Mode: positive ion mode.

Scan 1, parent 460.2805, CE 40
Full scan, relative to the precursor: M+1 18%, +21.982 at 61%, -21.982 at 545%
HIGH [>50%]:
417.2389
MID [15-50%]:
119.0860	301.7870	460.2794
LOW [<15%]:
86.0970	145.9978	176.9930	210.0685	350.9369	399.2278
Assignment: Composition C21H44NNaO6P+; not identified further. Retention 1.8 min.

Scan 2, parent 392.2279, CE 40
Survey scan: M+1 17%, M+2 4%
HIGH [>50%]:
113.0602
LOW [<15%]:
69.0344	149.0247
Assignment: Tentatively C=C(C)C(=O)OCCOCCOCCOCCOCCOC(=O)C(=C)C or a related isomer (C18H30O8, [M+NH4]+). Confidence 0.52. Retention 1.9 min.
Fragment ions: 149.0247 C8H5O3+ | 113.0602 C6H9O2+ | 69.0344 C4H5O+
Structure candidates for C18H30O8 [M+NH4]+, most likely first: C=C(C)C(=O)OCCOCCOCCOCCOCCOC(=O)C(=C)C: 0.37 | none of these: 0.63

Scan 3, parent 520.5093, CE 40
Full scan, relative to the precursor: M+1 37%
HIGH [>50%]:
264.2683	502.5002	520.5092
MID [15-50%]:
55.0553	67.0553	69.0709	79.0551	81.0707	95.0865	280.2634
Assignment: Composition C34H66NO2+; not identified further. Confidence 0.99. Retention 1.9 min.
Fragment ions: 520.5092 precursor | 502.5002 C34H64NO+ | 95.0865 C7H11+ | 81.0707 C6H9+ | 79.0551 C6H7+ | 69.0709 C5H9+ | 67.0553 C5H7+ | 55.0553 C4H7+

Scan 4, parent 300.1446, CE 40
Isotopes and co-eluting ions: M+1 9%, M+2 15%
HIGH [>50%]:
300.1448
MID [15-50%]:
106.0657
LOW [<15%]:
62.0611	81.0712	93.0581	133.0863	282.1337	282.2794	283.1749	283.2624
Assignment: Formula candidates: C14H22NO6+ 0.89. The first would be C14H21NO6 as [M+H]+. Assuming C14H22NO6+: fragments: 133.0863 C6H13O3+, 106.0657 C7H8N+, 81.0712 C6H9+, 62.0611 C2H8NO+. Retention 1.9 min.

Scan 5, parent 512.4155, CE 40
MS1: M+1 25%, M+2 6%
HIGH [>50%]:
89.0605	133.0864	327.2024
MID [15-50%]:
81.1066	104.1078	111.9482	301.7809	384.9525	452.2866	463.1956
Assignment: Best ion formula, uncertain: C26H58NO8+. Confidence 0.71. Retention 1.9 min.
Fragment ions: 327.2024 C14H31O8+ | 133.0864 C6H13O3+ | 89.0605 C4H9O2+

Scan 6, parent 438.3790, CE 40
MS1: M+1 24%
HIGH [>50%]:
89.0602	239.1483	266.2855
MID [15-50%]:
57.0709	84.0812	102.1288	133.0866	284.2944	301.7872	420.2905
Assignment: Composition C23H52NO6+; not identified further. Retention 1.9 min.

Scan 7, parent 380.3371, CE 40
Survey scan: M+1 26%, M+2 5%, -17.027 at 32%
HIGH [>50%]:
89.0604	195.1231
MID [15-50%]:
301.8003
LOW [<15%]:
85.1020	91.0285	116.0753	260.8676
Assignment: Tentatively 3,6,9,12-Tetraoxatetracosan-1-ol, CCCCCCCCCCCCOCCOCCOCCOCCO or a related isomer (C20H42O5, [M+NH4]+). Confidence 0.52. Retention 1.9 min.
Fragment ions: 195.1231 C8H19O5+ | 85.1020 C6H13+
Structure candidates for C20H42O5 [M+NH4]+, most likely first: 3,6,9,12-Tetraoxatetracosan-1-ol, CCCCCCCCCCCCOCCOCCOCCOCCO: 0.52 | 2-[2-[2-[2-(3-methylundecoxy)ethoxy]ethoxy]ethoxy]ethanol, CCCCCCCCC(C)CCOCCOCCOCCOCCO: 0.05 | 2-[2-[2-(2-dodecan-2-yloxyethoxy)ethoxy]ethoxy]ethanol, CCCCCCCCCCC(C)OCCOCCOCCOCCO: 0.03 | none of these: 0.40

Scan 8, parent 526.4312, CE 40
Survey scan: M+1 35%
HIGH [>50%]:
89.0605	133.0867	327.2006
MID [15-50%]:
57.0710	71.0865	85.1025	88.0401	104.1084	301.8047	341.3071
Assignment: Best ion formula, uncertain: C27H60NO8+. Confidence 0.80. Retention 1.9 min.
Fragment ions: 85.1025 C6H13+ | 71.0865 C5H11+ | 57.0710 C4H9+

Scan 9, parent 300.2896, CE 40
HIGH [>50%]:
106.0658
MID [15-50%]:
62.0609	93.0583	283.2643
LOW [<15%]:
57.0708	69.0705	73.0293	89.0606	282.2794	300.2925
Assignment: Composition C18H38NO2+; not identified further. The spectrum may be mixed. Retention 1.9 min.

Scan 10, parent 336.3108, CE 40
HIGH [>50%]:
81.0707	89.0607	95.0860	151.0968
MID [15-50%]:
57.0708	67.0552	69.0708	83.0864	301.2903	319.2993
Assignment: Tentatively Triethylene Glycol Monododecyl Ether, CCCCCCCCCCCCOCCOCCOCCO or a related isomer (C18H38O4, [M+NH4]+). Confidence 0.70. The spectrum may be mixed. Retention 1.9 min.
Fragment ions: 151.0968 C6H15O4+ | 95.0860 C7H11+ | 83.0864 C6H11+ | 81.0707 C6H9+ | 69.0708 C5H9+ | 67.0552 C5H7+ | 57.0708 C4H9+
Structure candidates for C18H38O4 [M+NH4]+, most likely first: Triethylene Glycol Monododecyl Ether, CCCCCCCCCCCCOCCOCCOCCO: 0.43 | none of these: 0.57

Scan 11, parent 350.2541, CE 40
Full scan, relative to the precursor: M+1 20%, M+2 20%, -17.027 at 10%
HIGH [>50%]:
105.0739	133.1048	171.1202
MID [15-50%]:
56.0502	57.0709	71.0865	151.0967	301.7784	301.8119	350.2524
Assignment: Low-mass fragments fit 56.0502 C3H6N+. Retention 1.9 min.

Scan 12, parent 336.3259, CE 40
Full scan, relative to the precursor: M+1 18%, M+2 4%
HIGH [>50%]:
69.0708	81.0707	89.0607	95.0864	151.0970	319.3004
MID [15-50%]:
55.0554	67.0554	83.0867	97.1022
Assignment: Composition C22H42NO+; not identified further. This scan alone may not settle the call. Confidence 0.97. Retention 1.9 min.
Fragment ions: 97.1022 C7H13+ | 95.0864 C7H11+ | 83.0867 C6H11+ | 81.0707 C6H9+ | 69.0708 C5H9+ | 67.0554 C5H7+ | 55.0554 C4H7+

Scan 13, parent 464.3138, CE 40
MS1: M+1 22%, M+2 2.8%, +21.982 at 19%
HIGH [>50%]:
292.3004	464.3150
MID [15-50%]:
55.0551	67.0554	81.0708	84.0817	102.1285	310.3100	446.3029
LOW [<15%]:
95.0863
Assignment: Composition C23H47NO6P+; not identified further. Retention 1.9 min.

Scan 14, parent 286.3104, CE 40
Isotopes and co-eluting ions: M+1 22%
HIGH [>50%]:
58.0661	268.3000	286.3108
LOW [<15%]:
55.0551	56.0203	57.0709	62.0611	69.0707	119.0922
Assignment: Ion C18H40NO+, likely [M+H]+ of C18H39NO; structure open. Confidence 0.93. Retention 1.9 min.
Fragment ions: 286.3108 precursor | 69.0707 C5H9+ | 62.0611 C2H8NO+ | 58.0661 C3H8N+ | 57.0709 C4H9+ | 55.0551 C4H7+

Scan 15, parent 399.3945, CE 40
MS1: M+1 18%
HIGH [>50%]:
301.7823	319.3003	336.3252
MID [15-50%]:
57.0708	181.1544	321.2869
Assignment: Best ion formula, uncertain: C24H51N2O2+. This scan alone may not settle the call. Some main peaks are unassigned, so the spectrum may be mixed. Retention 1.9 min.

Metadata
Sample origin: Homo sapiens; Rickettsia parkeri
Acquired on: Thermo Q Exactive HF hybrid Orbitrap
Study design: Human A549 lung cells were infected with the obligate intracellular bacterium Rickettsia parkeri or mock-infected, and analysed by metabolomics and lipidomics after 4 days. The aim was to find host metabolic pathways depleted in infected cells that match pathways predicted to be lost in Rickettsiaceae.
This injection: treatment: Rickettsia parkeri infection; strain: A549; material: A549 cells; time: 4 days
Dataset: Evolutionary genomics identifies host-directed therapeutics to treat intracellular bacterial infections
